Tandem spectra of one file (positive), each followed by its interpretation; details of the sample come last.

{"title": "S1", "precursor": 782.5213, "charge_state": "1+", "ms2": [[57.0701, 0.43, "C4H9+"], [58.0734, 0.08], [87.0439, 0.29, "C4H7O2+"], [89.0595, 1.00, "C4H9O2+"], [90.0629, 0.19], [121.0645, 0.13, "C8H9O+"], [133.0856, 0.37, "C6H13O3+"], [134.0890, 0.09], [147.0801, 0.09, "C10H11O+"], [165.0909, 0.06, "C10H13O2+"], [233.1896, 0.16, "C16H25O+"], [234.1929, 0.15], [277.2156, 0.11, "C18H29O2+"], [278.2191, 0.10]]}
Annotation: Likely formula C39H72O14 ([M+NH4]+, ion C39H76NO14+). Retention 532 s.

{"title": "S2", "precursor": 721.4716, "charge_state": "1+", "ms2": [[57.0700, 0.50, "C4H9+"], [71.9471, 0.07], [87.0438, 0.28, "C4H7O2+"], [89.0594, 1.00, "C4H9O2+"], [121.0645, 0.11, "C8H9O+"], [131.0700, 0.05, "C6H11O3+"], [133.0856, 0.41, "C6H13O3+"], [147.0801, 0.08, "C10H11O+"], [149.0961, 0.05, "C10H13O+"], [163.1113, 0.05, "C11H15O+"], [165.0905, 0.05, "C10H13O2+"], [177.1123, 0.05, "C8H17O4+"], [219.1738, 0.25, "C15H23O+"], [263.1999, 0.19, "C17H27O2+"]]}
Annotation: Ion formula probably C37H69O13+. This ion alone may not settle the call. Retention 519 s.

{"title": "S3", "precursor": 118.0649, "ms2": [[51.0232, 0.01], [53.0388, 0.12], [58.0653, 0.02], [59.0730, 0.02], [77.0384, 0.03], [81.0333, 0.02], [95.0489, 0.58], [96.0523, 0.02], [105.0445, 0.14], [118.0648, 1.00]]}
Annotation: Ion formula probably C8H8N+. Retention 512 s.

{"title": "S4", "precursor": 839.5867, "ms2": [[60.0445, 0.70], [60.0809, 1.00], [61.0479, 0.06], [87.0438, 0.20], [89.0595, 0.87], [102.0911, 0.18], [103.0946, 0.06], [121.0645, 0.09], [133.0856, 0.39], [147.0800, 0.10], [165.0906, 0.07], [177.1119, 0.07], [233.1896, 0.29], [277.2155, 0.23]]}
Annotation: Fragments with one fitting formula: 165.0906 C10H13O2+, 133.0856 C6H13O3+, 121.0645 C8H9O+, 102.0911 C5H12NO+, 89.0595 C4H9O2+, 87.0438 C4H7O2+, 60.0809 C3H10N+, 60.0445 C2H6NO+. Possible markers: 133.0856 (polyethylene glycol unit), 89.0595 (polyethylene glycol unit). No formula scored well. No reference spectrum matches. Retention 533 s.

{"title": "S5", "precursor": 603.4089, "charge_state": "1+", "ms2": [[57.0701, 0.06, "C4H9+"], [72.0066, 0.06], [87.0438, 0.19, "C4H7O2+"], [89.0595, 1.00, "C4H9O2+"], [97.1008, 0.02], [121.0644, 0.02], [131.0701, 0.05, "C6H11O3+"], [133.0856, 0.49, "C6H13O3+"], [147.0800, 0.03], [149.0961, 0.02], [175.0964, 0.02], [177.1118, 0.07, "C8H17O4+"], [259.2045, 0.02]]}
Annotation: [M+H]+ of C32H58O10; best candidate, uncertain: Igepal CA, CC(C)(C)CC(C)(C)c1ccc(OCCOCCOCCOCCOCCOCCOCCOCCOCCO)cc1. Likely class: Benzene and substituted derivatives. Retention 515 s.
Possible structures for C32H58O10 [M+H]+ (probability): 0.55 Igepal CA, CC(C)(C)CC(C)(C)c1ccc(OCCOCCOCCOCCOCCOCCOCCOCCOCCO)cc1; 0.45 other

{"title": "S6", "precursor": 691.4610, "charge_state": "1+", "ms2": [[57.0700, 0.05, "C4H9+"], [87.0439, 0.28, "C4H7O2+"], [88.0473, 0.02], [89.0595, 1.00, "C4H9O2+"], [90.0628, 0.07], [131.0700, 0.06, "C6H11O3+"], [133.0856, 0.44, "C6H13O3+"], [134.0890, 0.05], [147.0799, 0.02], [175.0963, 0.02], [177.1119, 0.05, "C8H17O4+"]]}
Annotation: [M+H]+ of C36H66O12; best candidate, uncertain: Octoxynol-11, CC(C)(C)CC(C)(C)c1ccc(OCCOCCOCCOCCOCCOCCOCCOCCOCCOCCOCCO)cc1. Likely class: Benzene and substituted derivatives. Retention 510 s.
Possible structures for C36H66O12 [M+H]+ (probability): 0.50 Octoxynol-11, CC(C)(C)CC(C)(C)c1ccc(OCCOCCOCCOCCOCCOCCOCCOCCOCCOCCOCCO)cc1; 0.05 CCCCCCCCc1ccc(OCCOCCOCCOCCOCCOCCOCCOCCOCCOCCOCCO)cc1; 0.45 other

{"title": "S7", "precursor": 691.4607, "charge_state": "1+", "ms2": [[57.0701, 0.44, "C4H9+"], [71.0853, 0.03], [72.0992, 0.04], [87.0438, 0.22, "C4H7O2+"], [89.0595, 1.00, "C4H9O2+"], [121.0645, 0.17, "C8H9O+"], [131.0700, 0.05, "C6H11O3+"], [133.0856, 0.42, "C6H13O3+"], [147.0801, 0.12, "C10H11O+"], [149.0959, 0.05, "C10H13O+"], [165.0905, 0.09, "C10H13O2+"], [177.1117, 0.04, "C8H17O4+"], [233.1894, 0.26, "C16H25O+"], [277.2156, 0.21, "C18H29O2+"]]}
Annotation: [M+H]+ of C36H66O12; best candidate, uncertain: Octoxynol-11, CC(C)(C)CC(C)(C)c1ccc(OCCOCCOCCOCCOCCOCCOCCOCCOCCOCCOCCO)cc1. Likely class: Benzene and substituted derivatives. Retention 541 s.
Possible structures for C36H66O12 [M+H]+ (probability): 0.53 Octoxynol-11, CC(C)(C)CC(C)(C)c1ccc(OCCOCCOCCOCCOCCOCCOCCOCCOCCOCCOCCO)cc1; 0.05 CCCCCCCCc1ccc(OCCOCCOCCOCCOCCOCCOCCOCCOCCOCCOCCO)cc1; 0.42 other

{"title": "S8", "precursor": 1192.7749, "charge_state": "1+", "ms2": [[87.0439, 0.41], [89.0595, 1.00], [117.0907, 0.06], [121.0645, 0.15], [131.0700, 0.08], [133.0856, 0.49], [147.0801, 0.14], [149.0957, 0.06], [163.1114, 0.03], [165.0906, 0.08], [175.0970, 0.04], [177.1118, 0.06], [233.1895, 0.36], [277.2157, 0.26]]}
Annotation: Fragments with one fitting formula: 165.0906 C10H13O2+, 149.0957 C10H13O+, 133.0856 C6H13O3+, 131.0700 C6H11O3+, 121.0645 C8H9O+, 117.0907 C6H13O2+, 89.0595 C4H9O2+, 87.0439 C4H7O2+. Possible markers: 133.0856 (polyethylene glycol unit), 89.0595 (polyethylene glycol unit). No formula scored well. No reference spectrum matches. Retention 520 s.

{"title": "S9", "precursor": 576.4094, "charge_state": "1+", "ms2": [[57.0701, 0.05, "C4H9+"], [87.0438, 0.14, "C4H7O2+"], [89.0595, 1.00, "C4H9O2+"], [90.0627, 0.02], [131.0702, 0.06, "C6H11O3+"], [133.0856, 0.64, "C6H13O3+"], [175.0966, 0.03], [177.1117, 0.12, "C8H17O4+"]]}
Annotation: Tentatively Anapoe-X-114, CC(C)(C)CC(C)(C)c1ccc(OCCOCCOCCOCCOCCOCCOCCOCCO)cc1 or a related isomer (C30H54O9, [M+NH4]+). Retention 515 s.
Possible structures for C30H54O9 [M+NH4]+ (probability): 0.37 Anapoe-X-114, CC(C)(C)CC(C)(C)c1ccc(OCCOCCOCCOCCOCCOCCOCCOCCO)cc1; 0.11 CCCCCCCCc1ccc(OCCOCCOCCOCCOCCOCCOCCOCCO)cc1; 0.52 other

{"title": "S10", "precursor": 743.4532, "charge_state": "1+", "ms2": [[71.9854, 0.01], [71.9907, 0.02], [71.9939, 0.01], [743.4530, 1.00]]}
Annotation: The ion is C37H68NaO13+. This ion alone may not settle the call. Retention 518 s.

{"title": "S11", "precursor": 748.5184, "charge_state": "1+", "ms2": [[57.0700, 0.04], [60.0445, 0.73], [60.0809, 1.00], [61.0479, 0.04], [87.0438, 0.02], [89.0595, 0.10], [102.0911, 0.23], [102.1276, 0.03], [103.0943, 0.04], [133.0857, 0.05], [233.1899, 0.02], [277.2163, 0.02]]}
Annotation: Formula candidates: C39H74NO12+ (score 0.79, explains 87%). Under C39H74NO12+: fragments: 133.0857 C6H13O3+, 102.0911 C5H12NO+, 89.0595 C4H9O2+, 60.0809 C3H10N+, 60.0445 C2H6NO+. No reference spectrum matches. Retention 535 s.

{"title": "S12", "precursor": 559.3828, "charge_state": "1+", "ms2": [[57.0701, 0.52, "C4H9+"], [87.0439, 0.12, "C4H7O2+"], [89.0595, 1.00, "C4H9O2+"], [90.0628, 0.17], [121.0645, 0.26, "C8H9O+"], [122.0678, 0.10], [133.0856, 0.38, "C6H13O3+"], [134.0891, 0.10], [147.0801, 0.10, "C10H11O+"], [165.0906, 0.13, "C10H13O2+"], [233.1895, 0.17, "C16H25O+"], [234.1928, 0.19], [277.2155, 0.11, "C18H29O2+"], [278.2191, 0.14]]}
Annotation: [M+H]+ of C30H54O9; best candidate, uncertain: Anapoe-X-114, CC(C)(C)CC(C)(C)c1ccc(OCCOCCOCCOCCOCCOCCOCCOCCO)cc1. Likely class: Benzene and substituted derivatives. Retention 539 s.
Possible structures for C30H54O9 [M+H]+ (probability): 0.68 Anapoe-X-114, CC(C)(C)CC(C)(C)c1ccc(OCCOCCOCCOCCOCCOCCOCCOCCO)cc1; 0.32 other

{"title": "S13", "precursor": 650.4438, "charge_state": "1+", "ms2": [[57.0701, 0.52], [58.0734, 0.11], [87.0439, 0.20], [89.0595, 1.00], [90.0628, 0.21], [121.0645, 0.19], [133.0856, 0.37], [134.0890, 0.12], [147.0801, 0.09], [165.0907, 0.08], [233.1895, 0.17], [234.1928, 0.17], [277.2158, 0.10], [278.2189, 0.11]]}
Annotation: Fragments with one fitting formula: 165.0907 C10H13O2+, 133.0856 C6H13O3+, 121.0645 C8H9O+, 89.0595 C4H9O2+, 87.0439 C4H7O2+, 57.0701 C4H9+. Possible markers: 133.0856 (polyethylene glycol unit), 89.0595 (polyethylene glycol unit). No formula scored well. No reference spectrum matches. Retention 536 s.

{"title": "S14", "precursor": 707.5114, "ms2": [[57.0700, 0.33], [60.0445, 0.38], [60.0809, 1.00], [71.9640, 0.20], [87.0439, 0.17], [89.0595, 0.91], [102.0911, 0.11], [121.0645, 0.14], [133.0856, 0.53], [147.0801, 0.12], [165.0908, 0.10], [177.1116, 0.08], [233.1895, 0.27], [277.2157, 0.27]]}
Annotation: Fragments with one fitting formula: 165.0908 C10H13O2+, 133.0856 C6H13O3+, 121.0645 C8H9O+, 102.0911 C5H12NO+, 89.0595 C4H9O2+, 87.0439 C4H7O2+, 60.0809 C3H10N+, 60.0445 C2H6NO+, 57.0700 C4H9+. Possible markers: 133.0856 (polyethylene glycol unit), 89.0595 (polyethylene glycol unit). No formula scored well. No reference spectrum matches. Retention 538 s.

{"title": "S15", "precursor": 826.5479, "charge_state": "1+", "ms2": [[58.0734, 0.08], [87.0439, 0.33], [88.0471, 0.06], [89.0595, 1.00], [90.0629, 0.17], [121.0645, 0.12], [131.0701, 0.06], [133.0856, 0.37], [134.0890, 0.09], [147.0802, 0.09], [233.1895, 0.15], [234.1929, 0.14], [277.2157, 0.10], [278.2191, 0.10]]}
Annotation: Fragments with one fitting formula: 133.0856 C6H13O3+, 131.0701 C6H11O3+, 121.0645 C8H9O+, 89.0595 C4H9O2+, 87.0439 C4H7O2+. Possible markers: 133.0856 (polyethylene glycol unit), 89.0595 (polyethylene glycol unit). No formula scored well. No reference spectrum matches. Retention 531 s.

{"title": "S16", "precursor": 735.4869, "charge_state": "1+", "ms2": [[57.0701, 0.06, "C4H9+"], [87.0439, 0.33, "C4H7O2+"], [88.0472, 0.04], [89.0595, 1.00, "C4H9O2+"], [90.0628, 0.13], [107.0700, 0.04], [131.0700, 0.06, "C6H11O3+"], [133.0856, 0.42, "C6H13O3+"], [134.0889, 0.08], [175.0963, 0.02], [177.1119, 0.04, "C8H17O4+"]]}
Annotation: Ion formula probably C38H71O13+. Retention 509 s.

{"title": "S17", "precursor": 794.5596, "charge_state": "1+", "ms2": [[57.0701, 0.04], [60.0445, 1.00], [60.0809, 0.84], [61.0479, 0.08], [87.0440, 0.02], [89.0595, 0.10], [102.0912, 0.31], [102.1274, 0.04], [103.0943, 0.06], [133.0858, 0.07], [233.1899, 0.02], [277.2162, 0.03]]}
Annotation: Fragments with one fitting formula: 133.0858 C6H13O3+, 102.0912 C5H12NO+, 89.0595 C4H9O2+, 60.0809 C3H10N+, 60.0445 C2H6NO+. No formula scored well. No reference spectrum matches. Retention 533 s.

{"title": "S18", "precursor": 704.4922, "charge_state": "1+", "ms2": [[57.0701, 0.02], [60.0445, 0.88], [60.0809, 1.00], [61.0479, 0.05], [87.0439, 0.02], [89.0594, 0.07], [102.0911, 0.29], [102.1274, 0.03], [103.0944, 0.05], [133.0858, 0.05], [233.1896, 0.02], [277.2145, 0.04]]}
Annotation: Fragments with one fitting formula: 133.0858 C6H13O3+, 102.0911 C5H12NO+, 89.0594 C4H9O2+, 60.0809 C3H10N+, 60.0445 C2H6NO+. Formula candidates: C37H70NO11+ (score 0.76, explains 89%). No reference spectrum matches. Retention 537 s.

{"title": "S19", "precursor": 999.6437, "charge_state": "1+", "ms2": [[73.0646, 0.04, "C4H9O+"], [87.0439, 0.42, "C4H7O2+"], [89.0595, 1.00, "C4H9O2+"], [90.0629, 0.04], [117.0905, 0.04, "C6H13O2+"], [121.0646, 0.11, "C8H9O+"], [131.0700, 0.08, "C6H11O3+"], [133.0856, 0.40, "C6H13O3+"], [147.0802, 0.10, "C10H11O+"], [149.0958, 0.06, "C10H13O+"], [165.0902, 0.05, "C10H13O2+"], [177.1119, 0.05, "C8H17O4+"], [233.1895, 0.22, "C16H25O+"], [277.2158, 0.15, "C18H29O2+"]]}
Annotation: Tentatively CC(C)(C)CC(C)(C)c1ccc(OCCOCCOCCOCCOCCOCCOCCOCCOCCOCCOCCOCCOCCOCCOCCOCCOCCOCCO)cc1 or a related isomer (C50H94O19, [M+H]+). Retention 525 s.
Possible structures for C50H94O19 [M+H]+ (probability): 0.18 CC(C)(C)CC(C)(C)c1ccc(OCCOCCOCCOCCOCCOCCOCCOCCOCCOCCOCCOCCOCCOCCOCCOCCOCCOCCO)cc1; 0.07 CCCCCCCCc1ccc(OCCOCCOCCOCCOCCOCCOCCOCCOCCOCCOCCOCCOCCOCCOCCOCCOCCOCCO)cc1; 0.75 other

{"title": "S20", "precursor": 664.4612, "charge_state": "1+", "ms2": [[57.0701, 0.05, "C4H9+"], [87.0439, 0.25, "C4H7O2+"], [88.0472, 0.04], [89.0595, 1.00, "C4H9O2+"], [90.0628, 0.15], [91.0636, 0.02], [131.0701, 0.07, "C6H11O3+"], [133.0856, 0.50, "C6H13O3+"], [134.0890, 0.12], [135.0905, 0.02], [175.0963, 0.03], [177.1119, 0.08, "C8H17O4+"], [178.1148, 0.03]]}
Annotation: [M+NH4]+ of C34H62O11; best candidate, uncertain: Oxtoxynol-10, CC(C)(C)CC(C)(C)c1ccc(OCCOCCOCCOCCOCCOCCOCCOCCOCCOCCO)cc1. Likely class: Benzene and substituted derivatives. Retention 513 s.
Possible structures for C34H62O11 [M+NH4]+ (probability): 0.63 Oxtoxynol-10, CC(C)(C)CC(C)(C)c1ccc(OCCOCCOCCOCCOCCOCCOCCOCCOCCOCCO)cc1; 0.05 CCOC(COCCOCCOCCOCCOCCOCCOCCOCCO)Oc1ccc(C(C)(C)CC(C)(C)C)cc1; 0.03 CC(C)(C)CC(C)(C)c1ccccc1OCCOCCOCCOCCOCCOCCOCCOCCOCCOCCO; 0.29 other

{"title": "S21", "precursor": 576.4091, "charge_state": "1+", "ms2": [[57.0701, 0.40, "C4H9+ (*C(C)(C)C)"], [87.0439, 0.12, "C4H7O2+"], [89.0595, 1.00, "C4H9O2+ (*CCOCCO)"], [90.0628, 0.05], [121.0645, 0.21, "C8H9O+"], [133.0856, 0.57, "C6H13O3+ (*CCOCCOCCO)"], [147.0801, 0.10, "C10H11O+"], [165.0906, 0.20, "C10H13O2+"], [177.1119, 0.09, "C8H17O4+ (*CCOCCOCCOCCO)"], [209.1168, 0.06, "C12H17O3+"], [233.1894, 0.27, "C16H25O+ (*CCOc1ccc(C(C)(C)CC(C)(C)C)cc1)"], [234.1926, 0.05], [277.2155, 0.30, "C18H29O2+ (*CCOCCOc1ccc(C(C)(C)CC(C)(C)C)cc1)"], [278.2193, 0.07]]}
Annotation: Likely Anapoe-X-114, CC(C)(C)CC(C)(C)c1ccc(OCCOCCOCCOCCOCCOCCOCCOCCO)cc1 (C30H54O9, [M+NH4]+). Likely class: Benzene and substituted derivatives. Retention 540 s.
Possible structures for C30H54O9 [M+NH4]+ (probability): 0.72 Anapoe-X-114, CC(C)(C)CC(C)(C)c1ccc(OCCOCCOCCOCCOCCOCCOCCOCCO)cc1; 0.28 other

{"title": "S22", "precursor": 708.4875, "charge_state": "1+", "ms2": [[57.0701, 0.05, "C4H9+ (*C(C)(C)C)"], [71.9230, 0.03], [71.9275, 0.02], [87.0439, 0.32, "C4H7O2+"], [88.0471, 0.05], [89.0595, 1.00, "C4H9O2+ (*CCOCCO)"], [90.0628, 0.14], [131.0700, 0.07, "C6H11O3+"], [133.0856, 0.47, "C6H13O3+ (*CCOCCOCCO)"], [134.0889, 0.12], [175.0967, 0.04], [177.1118, 0.06, "C8H17O4+ (*CCOCCOCCOCCO)"]]}
Annotation: Likely Octoxynol-11, CC(C)(C)CC(C)(C)c1ccc(OCCOCCOCCOCCOCCOCCOCCOCCOCCOCCOCCO)cc1 (C36H66O12, [M+NH4]+). Likely class: Benzene and substituted derivatives. Retention 511 s.
Possible structures for C36H66O12 [M+NH4]+ (probability): 0.72 Octoxynol-11, CC(C)(C)CC(C)(C)c1ccc(OCCOCCOCCOCCOCCOCCOCCOCCOCCOCCOCCO)cc1; 0.03 CCCCCCCCc1ccc(OCCOCCOCCOCCOCCOCCOCCOCCOCCOCCOCCO)cc1; 0.25 other

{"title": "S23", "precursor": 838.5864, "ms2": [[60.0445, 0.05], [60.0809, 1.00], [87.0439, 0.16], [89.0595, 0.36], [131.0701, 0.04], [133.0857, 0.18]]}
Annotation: Fragments with one fitting formula: 133.0857 C6H13O3+, 89.0595 C4H9O2+, 87.0439 C4H7O2+, 60.0809 C3H10N+. Possible markers: 133.0857 (polyethylene glycol unit), 89.0595 (polyethylene glycol unit). No formula scored well. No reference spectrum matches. Retention 509 s.

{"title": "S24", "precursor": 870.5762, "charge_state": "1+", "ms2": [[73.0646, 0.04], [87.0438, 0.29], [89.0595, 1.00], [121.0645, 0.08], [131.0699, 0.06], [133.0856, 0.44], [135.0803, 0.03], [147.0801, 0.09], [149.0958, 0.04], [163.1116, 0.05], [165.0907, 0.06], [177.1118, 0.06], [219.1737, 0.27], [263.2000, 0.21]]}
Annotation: Fragments with one fitting formula: 165.0907 C10H13O2+, 163.1116 C11H15O+, 133.0856 C6H13O3+, 131.0699 C6H11O3+, 121.0645 C8H9O+, 89.0595 C4H9O2+, 87.0438 C4H7O2+. Possible markers: 133.0856 (polyethylene glycol unit), 89.0595 (polyethylene glycol unit). No formula scored well. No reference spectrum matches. Retention 513 s.

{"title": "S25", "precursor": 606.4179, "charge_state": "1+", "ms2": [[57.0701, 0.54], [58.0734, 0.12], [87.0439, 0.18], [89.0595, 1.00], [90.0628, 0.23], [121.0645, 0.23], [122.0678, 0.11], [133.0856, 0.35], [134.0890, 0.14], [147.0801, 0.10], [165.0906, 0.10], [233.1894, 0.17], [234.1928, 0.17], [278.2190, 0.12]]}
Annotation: Fragments with one fitting formula: 165.0906 C10H13O2+, 133.0856 C6H13O3+, 121.0645 C8H9O+, 89.0595 C4H9O2+, 87.0439 C4H7O2+, 57.0701 C4H9+. Possible markers: 133.0856 (polyethylene glycol unit), 89.0595 (polyethylene glycol unit). No formula scored well. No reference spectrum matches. Retention 538 s.

{"title": "S26", "precursor": 752.5135, "charge_state": "1+", "ms2": [[57.0701, 0.05, "C4H9+ (*C(C)(C)C)"], [73.0647, 0.03], [87.0439, 0.33, "C4H7O2+"], [88.0472, 0.05], [89.0595, 1.00, "C4H9O2+ (*CCOCCO)"], [90.0628, 0.14], [131.0700, 0.07, "C6H11O3+"], [133.0856, 0.44, "C6H13O3+ (*CCOCCOCCO)"], [134.0890, 0.10], [147.0800, 0.02], [175.0966, 0.03], [177.1119, 0.05, "C8H17O4+ (*CCOCCOCCOCCO)"]]}
Annotation: Likely CC(C)(C)CC(C)(C)c1ccc(OCCOCCOCCOCCOCCOCCOCCOCCOCCOCCOCCOCCO)cc1 (C38H70O13, [M+NH4]+). Likely class: Benzene and substituted derivatives. Retention 510 s.
Possible structures for C38H70O13 [M+NH4]+ (probability): 0.72 CC(C)(C)CC(C)(C)c1ccc(OCCOCCOCCOCCOCCOCCOCCOCCOCCOCCOCCOCCO)cc1; 0.04 CCCCCCCCc1ccc(OCCOCCOCCOCCOCCOCCOCCOCCOCCOCCOCCOCCO)cc1; 0.24 other

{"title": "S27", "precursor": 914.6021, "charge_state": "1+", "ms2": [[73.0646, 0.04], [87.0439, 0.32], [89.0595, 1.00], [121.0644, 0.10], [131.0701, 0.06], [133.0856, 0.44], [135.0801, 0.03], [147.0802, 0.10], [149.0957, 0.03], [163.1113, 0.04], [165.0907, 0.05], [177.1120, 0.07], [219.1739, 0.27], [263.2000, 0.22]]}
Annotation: Fragments with one fitting formula: 165.0907 C10H13O2+, 133.0856 C6H13O3+, 131.0701 C6H11O3+, 121.0644 C8H9O+, 89.0595 C4H9O2+, 87.0439 C4H7O2+. Possible markers: 133.0856 (polyethylene glycol unit), 89.0595 (polyethylene glycol unit). No formula scored well. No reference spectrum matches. Retention 513 s.

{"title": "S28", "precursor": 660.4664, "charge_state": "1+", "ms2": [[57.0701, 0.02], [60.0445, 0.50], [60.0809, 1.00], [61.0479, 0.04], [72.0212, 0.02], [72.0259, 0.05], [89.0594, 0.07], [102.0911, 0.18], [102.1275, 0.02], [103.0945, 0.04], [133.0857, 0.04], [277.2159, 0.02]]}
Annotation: Fragments with one fitting formula: 102.0911 C5H12NO+, 89.0594 C4H9O2+, 60.0809 C3H10N+, 60.0445 C2H6NO+. Formula candidates: C35H66NO10+ (score 0.72, explains 78%). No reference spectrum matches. Retention 539 s.

{"title": "S29", "precursor": 711.4140, "charge_state": "1+", "ms2": [[73.0646, 0.03], [87.0439, 0.18, "C4H7O2+"], [89.0595, 0.76, "C4H9O2+"], [91.0539, 0.03], [93.0696, 0.12, "C7H9+"], [119.0489, 0.03], [121.0645, 1.00, "C8H9O+"], [122.0677, 0.04], [131.0699, 0.03], [133.0856, 0.28, "C6H13O3+"], [147.0801, 0.09, "C10H11O+"], [149.0958, 0.03], [165.0906, 0.25, "C10H13O2+"], [177.1118, 0.02]]}
Annotation: [M+H]+ of C34H62O15; best candidate, uncertain: OCCOCCOCCOCCOCCOCCOCCOCCOCCOCCOCCOCCOCCOCCOc1ccccc1. Likely class: Phenol ethers. Retention 530 s.
Possible structures for C34H62O15 [M+H]+ (probability): 0.63 OCCOCCOCCOCCOCCOCCOCCOCCOCCOCCOCCOCCOCCOCCOc1ccccc1; 0.37 other

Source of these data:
Source: Staphylococcus aureus
Instrument: Q Exactive Plus
This injection: extract: trypsin digest in MeOH/H2O 1:1; material: purified lipoprotein Lpl1 tryptic digest; strain: SA113
Title: Staphylococcus aureus lipopeptides
Tags: Staphylococcus aureus, lipopeptides, septic arthritis
